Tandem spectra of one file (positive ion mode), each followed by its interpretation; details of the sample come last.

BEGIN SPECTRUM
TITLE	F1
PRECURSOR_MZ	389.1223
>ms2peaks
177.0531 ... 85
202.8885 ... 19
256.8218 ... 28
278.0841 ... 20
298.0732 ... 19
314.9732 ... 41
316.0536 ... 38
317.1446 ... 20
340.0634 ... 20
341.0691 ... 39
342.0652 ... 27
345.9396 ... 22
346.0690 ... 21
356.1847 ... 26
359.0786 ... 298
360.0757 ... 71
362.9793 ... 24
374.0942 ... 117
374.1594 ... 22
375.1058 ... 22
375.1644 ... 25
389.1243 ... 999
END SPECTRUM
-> Likely formula C20H20O8 ([M+H]+, ion C20H21O8+). tR 263 s.

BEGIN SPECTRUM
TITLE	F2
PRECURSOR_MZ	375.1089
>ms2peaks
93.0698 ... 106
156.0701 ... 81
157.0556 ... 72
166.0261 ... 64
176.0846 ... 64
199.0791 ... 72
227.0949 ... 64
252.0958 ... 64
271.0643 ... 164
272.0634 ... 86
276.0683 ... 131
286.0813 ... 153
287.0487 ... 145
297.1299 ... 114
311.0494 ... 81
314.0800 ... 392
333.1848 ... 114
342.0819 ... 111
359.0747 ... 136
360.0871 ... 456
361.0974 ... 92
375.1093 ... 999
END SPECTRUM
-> Ion formula probably C19H19O8+. tR 263 s.

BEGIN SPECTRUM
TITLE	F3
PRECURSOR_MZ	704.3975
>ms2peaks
86.0960 ... 199 C5H12N+
175.1095 ... 196
185.1269 ... 145 C9H17N2O2+
221.1264 ... 172
249.1228 ... 199 C13H17N2O3+
257.1314 ... 139
273.1569 ... 136
284.1941 ... 202
290.1824 ... 166
306.1486 ... 438
318.1826 ... 178
343.1975 ... 190
374.2004 ... 187
395.1117 ... 145
460.2210 ... 223 C22H30N5O6+
529.2742 ... 154
555.2819 ... 199 C29H39N4O7+
591.3098 ... 163
676.3921 ... 148
686.3876 ... 546 C34H52N7O8+ (loss of H2O)
687.4022 ... 229
704.4009 ... 999 C34H54N7O9+ precursor
END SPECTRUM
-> Likely formula C34H53N7O9 ([M+H]+, ion C34H54N7O9+). Likely class: Carboxylic acids and derivatives. A better scan would help confirm this. Confidence 0.83. tR 268 s.

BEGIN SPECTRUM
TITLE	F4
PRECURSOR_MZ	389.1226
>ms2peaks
123.0777 ... 70
138.0314 ... 97
145.0506 ... 114
183.0276 ... 190 C8H7O5+
229.0415 ... 70
244.0313 ... 76
287.0484 ... 73
288.0537 ... 73
297.0832 ... 105
301.0518 ... 132
317.0149 ... 73
325.0797 ... 82
331.0737 ... 114
345.0582 ... 59 C17H13O8+ (loss of C3H8)
358.6834 ... 67
359.0316 ... 59
359.0719 ... 823 C18H15O8+ (loss of C2H6)
359.2332 ... 88
359.7117 ... 85
360.0831 ... 202
374.1114 ... 264
389.1227 ... 999 C20H21O8+ precursor
END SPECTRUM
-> Likely formula C20H20O8 ([M+H]+, ion C20H21O8+). Likely class: Flavonoids. A better scan would help confirm this. Confidence 0.88. tR 276 s.

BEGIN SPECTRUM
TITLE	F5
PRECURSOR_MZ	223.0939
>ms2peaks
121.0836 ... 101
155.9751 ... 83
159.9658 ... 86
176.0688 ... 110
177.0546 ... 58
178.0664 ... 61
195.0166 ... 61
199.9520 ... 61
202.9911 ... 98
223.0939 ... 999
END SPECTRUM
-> Ion formula probably C10H16NaO4+. Another ion of the same compound would help confirm this. tR 279 s.

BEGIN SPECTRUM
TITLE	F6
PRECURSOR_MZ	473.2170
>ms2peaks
161.1330 ... 50 C12H17+
205.0523 ... 83
237.1278 ... 34 C17H17O+
241.1275 ... 56 C9H21O7+
305.1866 ... 34 C22H25O+
305.2225 ... 30 C23H29+
321.1930 ... 65
325.1828 ... 39
339.1556 ... 46 C21H23O4+
349.1837 ... 38
351.1910 ... 50 C23H27O3+
361.1621 ... 37 C20H25O6+
369.2094 ... 82
377.1647 ... 37
395.1903 ... 60
413.1957 ... 105 C24H29O6+ (loss of C2H4O2)
419.1873 ... 31 C26H27O5+ (loss of 3 H2O)
427.2122 ... 99 C25H31O6+ (loss of CH2O2)
429.2236 ... 34 C25H33O6+ (loss of CO2)
437.1949 ... 37 C26H29O6+ (loss of 2 H2O)
455.2037 ... 46 C26H31O7+ (loss of H2O)
473.2157 ... 999 C26H33O8+ precursor
END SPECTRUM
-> Ion formula probably C26H33O8+. Confidence 0.65. tR 281 s.

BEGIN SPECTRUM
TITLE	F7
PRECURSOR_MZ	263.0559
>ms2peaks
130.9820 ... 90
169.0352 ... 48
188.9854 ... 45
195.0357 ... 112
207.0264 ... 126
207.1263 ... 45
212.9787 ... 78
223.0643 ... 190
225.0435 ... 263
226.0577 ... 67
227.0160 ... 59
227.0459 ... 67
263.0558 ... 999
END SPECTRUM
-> Reads as siloxane background ion. A better scan would help confirm this. Confidence 0.93. tR 286 s.

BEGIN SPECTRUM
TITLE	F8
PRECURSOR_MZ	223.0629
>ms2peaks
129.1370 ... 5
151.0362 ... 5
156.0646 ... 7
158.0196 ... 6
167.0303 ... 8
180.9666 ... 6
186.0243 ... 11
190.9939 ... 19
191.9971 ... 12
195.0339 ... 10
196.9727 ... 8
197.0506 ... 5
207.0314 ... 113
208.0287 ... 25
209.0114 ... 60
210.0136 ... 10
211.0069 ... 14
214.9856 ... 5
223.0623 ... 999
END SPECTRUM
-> Reads as siloxane background ion. A better scan would help confirm this. Confidence 0.93. tR 287 s.

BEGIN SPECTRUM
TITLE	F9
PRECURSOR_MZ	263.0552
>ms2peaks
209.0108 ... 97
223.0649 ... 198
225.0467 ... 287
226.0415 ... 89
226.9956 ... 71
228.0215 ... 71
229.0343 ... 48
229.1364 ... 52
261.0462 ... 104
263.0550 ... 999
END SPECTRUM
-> Reads as siloxane background ion. A better scan would help confirm this. Confidence 0.93. tR 287 s.

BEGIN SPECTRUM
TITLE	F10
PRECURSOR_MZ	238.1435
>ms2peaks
136.1135 ... 123
137.1151 ... 94
147.0247 ... 67
163.0891 ... 39
177.1041 ... 65
178.1222 ... 999 C11H16NO+ (loss of C2H4O2)
179.1237 ... 36
181.0417 ... 58
203.9387 ... 48
238.1441 ... 845 C13H20NO3+ precursor
END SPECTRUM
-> Likely formula C13H19NO3 ([M+H]+, ion C13H20NO3+). A better scan would help confirm this. Confidence 0.83. tR 287 s.

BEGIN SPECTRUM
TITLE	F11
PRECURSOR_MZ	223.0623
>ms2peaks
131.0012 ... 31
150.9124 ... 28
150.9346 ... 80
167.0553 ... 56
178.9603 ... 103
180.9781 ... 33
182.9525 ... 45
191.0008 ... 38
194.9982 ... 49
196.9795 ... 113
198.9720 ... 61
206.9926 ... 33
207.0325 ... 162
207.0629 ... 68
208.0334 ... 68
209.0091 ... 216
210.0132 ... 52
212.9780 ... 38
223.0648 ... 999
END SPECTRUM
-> Reads as siloxane background ion. A better scan would help confirm this. Confidence 0.93. tR 288 s.

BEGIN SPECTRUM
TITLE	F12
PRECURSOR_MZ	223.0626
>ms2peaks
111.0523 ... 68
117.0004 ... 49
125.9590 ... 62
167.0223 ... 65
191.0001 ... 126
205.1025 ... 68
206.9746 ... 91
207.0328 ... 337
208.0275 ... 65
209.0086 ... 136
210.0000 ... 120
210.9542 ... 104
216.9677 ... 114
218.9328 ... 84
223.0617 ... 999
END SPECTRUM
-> Reads as siloxane background ion. A better scan would help confirm this. Confidence 0.93. tR 289 s.

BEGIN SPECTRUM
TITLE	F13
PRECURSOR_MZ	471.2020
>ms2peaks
95.0109 ... 96 C5H3O2+
131.0491 ... 96 C9H7O+
146.0636 ... 93
153.0543 ... 93 C8H9O3+
161.0595 ... 334 C10H9O2+
175.0782 ... 111
191.0773 ... 111
213.0896 ... 132 C14H13O2+
215.1086 ... 117
227.0686 ... 105 C14H11O3+
265.1214 ... 96 C18H17O2+
302.1369 ... 114
329.1192 ... 96 C15H21O8+
339.1870 ... 141
367.2018 ... 114
367.2446 ... 96
409.1880 ... 129
412.2073 ... 129
425.1931 ... 280 C25H29O6+ (loss of CH2O2)
426.1964 ... 105
427.2106 ... 220 C25H31O6+ (loss of CO2)
471.1994 ... 999 C26H31O8+ precursor
END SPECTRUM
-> Tentatively Limonin, CC1(C)OC2CC(=O)OCC23C1CC(=O)C1(C)C3CCC2(C)C(c3ccoc3)OC(=O)C3OC321 (C26H30O8, [M+H]+). Likely class: Steroids and steroid derivatives. Confidence 0.58. tR 290 s.
Possible structures for C26H30O8 [M+H]+ (probability): Limonin, CC1(C)OC2CC(=O)OCC23C1CC(=O)C1(C)C3CCC2(C)C(c3ccoc3)OC(=O)C3OC321 (0.58) | CC12COC3C1C(C)(C=CC(=O)O2)C1CCC2(C)C(c4ccoc4)OC(=O)C4OC42C1(C)C3O (0.06) | CC1(C)OC2CC(=O)OCC23C1CC(=O)C1(C)C3CCC2(C)C(c3ccco3)OC(=O)C3OC321 (0.05) | CC1(C)OC2CCC(=O)OC23C1CC(=O)C1(C)C3CCC2(C)C(c3ccoc3)OC(=O)C3OC321 (0.04) | none of these (0.27)

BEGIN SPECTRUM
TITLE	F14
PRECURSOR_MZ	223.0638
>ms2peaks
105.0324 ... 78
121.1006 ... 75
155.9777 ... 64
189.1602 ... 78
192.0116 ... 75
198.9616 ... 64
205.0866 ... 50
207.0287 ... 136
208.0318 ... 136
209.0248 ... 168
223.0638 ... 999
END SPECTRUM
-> Reads as siloxane background ion. A better scan would help confirm this. Confidence 0.93. tR 291 s.

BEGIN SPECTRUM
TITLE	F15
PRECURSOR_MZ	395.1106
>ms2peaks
97.1003 ... 21 C7H13+
224.9411 ... 29
231.0290 ... 23 C12H7O5+
232.1047 ... 24
326.1359 ... 39
334.0825 ... 23
337.0602 ... 25
363.0851 ... 22 C19H16NaO6+ (loss of CH4O)
365.0628 ... 290 C18H14NaO7+ (loss of C2H6)
366.0698 ... 49
374.8934 ... 21
379.0805 ... 23 C19H16NaO7+ (loss of CH4)
380.0924 ... 79
384.0968 ... 17
386.1019 ... 28
395.1083 ... 999 C20H20NaO7+ precursor
END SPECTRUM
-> Tentatively Tangeritin, COc1ccc(-c2cc(=O)c3c(OC)c(OC)c(OC)c(OC)c3o2)cc1 (C20H20O7, [M+Na]+). Likely class: Flavonoids. Confidence 0.53. tR 292 s.
Possible structures for C20H20O7 [M+Na]+ (probability): Tangeritin, COc1ccc(-c2cc(=O)c3c(OC)c(OC)c(OC)c(OC)c3o2)cc1 (0.53) | 5,6,7,8-tetramethoxy-2-(2-methoxyphenyl)chromen-4-one, COc1ccccc1-c1cc(=O)c2c(OC)c(OC)c(OC)c(OC)c2o1 (0.05) | Sinensetin, COc1ccc(-c2cc(=O)c3c(OC)c(OC)c(OC)cc3o2)cc1OC (0.04) | none of these (0.38)

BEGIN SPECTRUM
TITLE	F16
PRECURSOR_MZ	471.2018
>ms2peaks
95.0153 ... 65
111.0797 ... 47 C7H11O+
161.0596 ... 275 C10H9O2+
173.0603 ... 38 C11H9O2+
175.1113 ... 41 C12H15O+
187.0698 ... 39
201.0893 ... 69 C13H13O2+
205.0500 ... 48 C11H9O4+
213.0888 ... 65 C14H13O2+
237.1249 ... 56 C17H17O+
243.1368 ... 43 C16H19O2+
247.0865 ... 38
247.1100 ... 57 C18H15O+
367.1918 ... 89 C23H27O4+
383.1842 ... 53 C23H27O5+ (loss of C3H4O3)
407.1923 ... 71
411.1720 ... 54
411.2021 ... 39
425.2005 ... 360
426.1981 ... 67
427.2096 ... 145 C25H31O6+ (loss of CO2)
471.2025 ... 999 C26H31O8+ precursor
END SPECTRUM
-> Ion formula C26H31O8+; adduct and structure open. Confidence 0.99. tR 292 s.

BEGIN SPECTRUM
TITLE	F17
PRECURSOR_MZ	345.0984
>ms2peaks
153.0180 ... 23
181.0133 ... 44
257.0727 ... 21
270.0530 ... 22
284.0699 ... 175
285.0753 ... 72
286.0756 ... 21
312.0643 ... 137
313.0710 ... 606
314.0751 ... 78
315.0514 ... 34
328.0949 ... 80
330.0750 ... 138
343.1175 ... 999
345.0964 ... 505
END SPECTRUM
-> Ion formula C18H17O7+; adduct and structure open. tR 293 s.

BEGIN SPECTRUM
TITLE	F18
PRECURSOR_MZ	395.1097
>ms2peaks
83.0835 ... 76
211.0679 ... 64
345.0691 ... 39
364.9550 ... 39
365.0618 ... 333 C18H14NaO7+ (loss of C2H6)
380.0777 ... 48
393.2293 ... 28
395.1084 ... 999 C20H20NaO7+ precursor
END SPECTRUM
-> Likely formula C20H20O7 ([M+Na]+, ion C20H20NaO7+). Confidence 0.74. tR 293 s.
Possible structures for C20H20O7 [M+Na]+ (probability): Quercetin Pentamethyl Ether, COc1cc(OC)c2c(=O)c(OC)c(-c3ccc(OC)c(OC)c3)oc2c1 (0.35) | COc1cc(-c2oc3cc(C)cc(OC)c3c(=O)c2O)cc(OC)c1OC (0.04) | Sinensetin, COc1ccc(-c2cc(=O)c3c(OC)c(OC)c(OC)cc3o2)cc1OC (0.03) | none of these (0.58)

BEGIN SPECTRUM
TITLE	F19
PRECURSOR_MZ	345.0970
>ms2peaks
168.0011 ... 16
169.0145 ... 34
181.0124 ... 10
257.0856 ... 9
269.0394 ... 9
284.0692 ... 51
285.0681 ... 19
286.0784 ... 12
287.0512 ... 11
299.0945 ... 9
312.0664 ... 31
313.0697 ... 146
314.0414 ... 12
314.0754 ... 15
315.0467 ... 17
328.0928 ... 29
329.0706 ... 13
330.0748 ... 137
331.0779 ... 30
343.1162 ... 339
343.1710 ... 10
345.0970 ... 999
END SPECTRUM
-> Ion formula C18H17O7+; adduct and structure open. tR 296 s.

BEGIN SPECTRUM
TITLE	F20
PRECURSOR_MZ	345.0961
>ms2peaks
112.0243 ... 33
136.0527 ... 32
150.0149 ... 41
153.0067 ... 35
168.0045 ... 30
169.0597 ... 35
182.0210 ... 32
259.0561 ... 50
284.0653 ... 121
285.0755 ... 73 C16H13O5+ (loss of C2H4O2)
296.9892 ... 50
312.0654 ... 67
313.0676 ... 228 C17H13O6+ (loss of CH4O)
314.0380 ... 50
314.0800 ... 66
315.0539 ... 33
329.0724 ... 32
330.0733 ... 247
331.0779 ... 46
343.0189 ... 36
343.1180 ... 323
345.0970 ... 999 C18H17O7+ precursor
END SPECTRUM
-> Ion formula C18H17O7+; adduct and structure open. Likely class: Flavonoids. Confidence 1.00. tR 297 s.

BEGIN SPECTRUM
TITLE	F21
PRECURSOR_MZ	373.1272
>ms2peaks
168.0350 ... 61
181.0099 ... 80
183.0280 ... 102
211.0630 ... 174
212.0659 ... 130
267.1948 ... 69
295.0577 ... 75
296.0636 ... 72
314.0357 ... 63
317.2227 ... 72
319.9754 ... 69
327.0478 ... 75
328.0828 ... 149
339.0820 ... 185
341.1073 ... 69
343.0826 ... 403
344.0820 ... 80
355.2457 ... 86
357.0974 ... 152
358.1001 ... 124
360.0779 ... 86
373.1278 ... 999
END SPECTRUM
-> Ion formula C20H21O7+; adduct and structure open. A better scan would help confirm this. tR 298 s.

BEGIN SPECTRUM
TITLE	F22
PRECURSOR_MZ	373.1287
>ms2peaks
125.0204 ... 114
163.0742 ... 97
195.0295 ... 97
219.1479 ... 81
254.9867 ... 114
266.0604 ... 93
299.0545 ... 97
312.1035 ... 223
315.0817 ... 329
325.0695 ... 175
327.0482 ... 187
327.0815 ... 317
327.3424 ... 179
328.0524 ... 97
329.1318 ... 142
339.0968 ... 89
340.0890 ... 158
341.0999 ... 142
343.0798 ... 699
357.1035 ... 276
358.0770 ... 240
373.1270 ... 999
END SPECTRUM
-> Likely formula C20H20O7 ([M+H]+, ion C20H21O7+). Much of the strong signal is not assigned to this ion. tR 299 s.

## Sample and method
Organism or sample type: Citrus sinensis
Acquired on: maXis 4G
Material: leaf
Extract: ethanol (100%)
Study: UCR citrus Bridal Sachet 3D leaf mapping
